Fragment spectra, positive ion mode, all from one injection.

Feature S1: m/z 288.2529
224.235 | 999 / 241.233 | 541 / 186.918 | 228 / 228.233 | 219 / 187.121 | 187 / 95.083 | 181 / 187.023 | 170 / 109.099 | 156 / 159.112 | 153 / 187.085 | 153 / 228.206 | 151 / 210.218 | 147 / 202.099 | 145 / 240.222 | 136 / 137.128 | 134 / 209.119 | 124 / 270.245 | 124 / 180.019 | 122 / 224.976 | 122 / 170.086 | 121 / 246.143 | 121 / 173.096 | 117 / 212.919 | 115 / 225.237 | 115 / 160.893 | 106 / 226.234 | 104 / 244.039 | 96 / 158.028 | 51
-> Composition C16H34NO3+; not identified further. Much of the strong signal is not assigned to this ion. Retention 4.9 min.

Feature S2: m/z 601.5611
240.233 | 999 <C15H30NO+> / 241.235 | 198 / 301.284 | 130 <C17H37N2O2+> / 302.287 | 61
-> Ion formula probably C34H73N4O4+. Retention 5.0 min.
Candidates for C17H36N2O2 [2M+H]+, with the chance of each: lauramidopropyl dimethylamine oxide, CCCCCCCCCCCC(=O)NCCC[N+](C)(C)[O-] 30% | something else 70%

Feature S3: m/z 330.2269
116.108 | 999 <C6H14NO+> / 123.117 | 396 <C9H15+> / 255.120 | 199 / 142.113 | 175 / 198.188 | 173 / 157.101 | 171 <C12H13+> / 158.080 | 159 <C7H12NO3+> / 229.056 | 137 / 301.106 | 121 / 330.226 | 115 <C17H32NO5+ precursor> / 100.076 | 54 <C5H10NO+>
-> Ion formula probably C17H32NO5+. Retention 2.8 min.

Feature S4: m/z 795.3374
409.160 | 999 / 410.163 | 309 / 411.167 | 128 / 409.108 | 82 / 644.021 | 60 / 155.105 | 58 / 103.034 | 58 / 112.999 | 53 / 208.004 | 53 / 657.965 | 52 / 410.210 | 51 / 649.892 | 51 / 448.935 | 49 / 275.049 | 45 / 404.113 | 45 / 682.990 | 45 / 747.936 | 43 / 622.935 | 43 / 315.270 | 42 <C22H35O+> / 674.868 | 41 / 410.100 | 40 / 507.108 | 40 / 650.151 | 38 / 614.100 | 38 / 471.190 | 37 / 711.922 | 36 / 264.260 | 36 / 760.390 | 36
-> Ion formula probably C44H52NaO12+. Another ion of the same compound would help confirm this. Retention 5.0 min.

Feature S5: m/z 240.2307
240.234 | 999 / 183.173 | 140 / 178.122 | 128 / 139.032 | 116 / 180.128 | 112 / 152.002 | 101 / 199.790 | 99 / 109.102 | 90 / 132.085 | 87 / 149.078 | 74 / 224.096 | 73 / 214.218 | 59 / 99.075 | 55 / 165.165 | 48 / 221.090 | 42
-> Ion formula probably C15H30NO+. A better scan would help confirm this. Retention 4.9 min.

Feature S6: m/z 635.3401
314.169 | 999 <C14H24N3O5+> / 294.178 | 440 / 217.116 | 419 / 176.898 | 197 / 191.077 | 178 <C5H11N4O4+> / 427.245 | 176 / 166.143 | 166 / 395.131 | 144 / 419.222 | 128 / 314.202 | 120 <C10H28N5O6+> / 335.956 | 97 / 593.016 | 73 / 500.096 | 65 / 426.913 | 59 / 596.954 | 55
-> Likely formula C30H46N6O9 ([M+H]+, ion C30H47N6O9+). A better scan would help confirm this. Retention 3.0 min.
Candidates for C30H46N6O9 [M+H]+, with the chance of each: CC(C)CC(NC(=O)C1CCCN1C(=O)C1CCC(=O)N1)C(=O)N1CCCC1C(=O)N1CCCC1C(=O)NC(C(=O)O)C(C)O (in silico) 11% | something else 89%

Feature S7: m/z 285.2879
240.233 | 999 <C15H30NO+ (loss of C2H7N)> / 241.232 | 252 / 183.176 | 159 / 119.046 | 54 / 99.119 | 49 / 285.291 | 45 <C17H37N2O+ precursor> / 259.040 | 43 / 240.186 | 38 / 97.051 | 37 / 129.053 | 36 / 188.046 | 36 / 187.023 | 34 / 219.015 | 29 / 109.096 | 21
-> [M+H]+ of C17H36N2O; a weak lead is N-[3-(Dimethylamino)propyl]dodecanamide, CCCCCCCCCCCC(=O)NCCCN(C)C or something close to it. A better scan would help confirm this. Retention 5.0 min.
Candidates for C17H36N2O [M+H]+, with the chance of each: N-[3-(Dimethylamino)propyl]dodecanamide, CCCCCCCCCCCC(=O)NCCCN(C)C 54% | something else 46%

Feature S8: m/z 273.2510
212.200 | 999 <C13H26NO+ (loss of C2H7NO)> / 213.202 | 166 / 155.142 | 165 <C10H19O+> / 212.239 | 39 / 95.087 | 27 / 158.927 | 25
-> Ion formula probably C15H33N2O2+. A better scan would help confirm this. Retention 4.3 min.

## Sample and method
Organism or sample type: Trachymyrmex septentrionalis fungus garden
Mass spectrometer: maXis
Study design: Fungus gardens of the ant Trachymyrmex septentrionalis were extracted and profiled by LC-MS/MS for metabolomics. Samples are numbered fungus garden extracts with no explicit treatment groups, alongside methanol blanks and standard mixes.
Extract: DCM:MeOH 2:1
Material: fungus garden
Method: C18 UHPLC, maXis Q-TOF ESI
Project: 20180213 NSF FGA metadata MassIVE
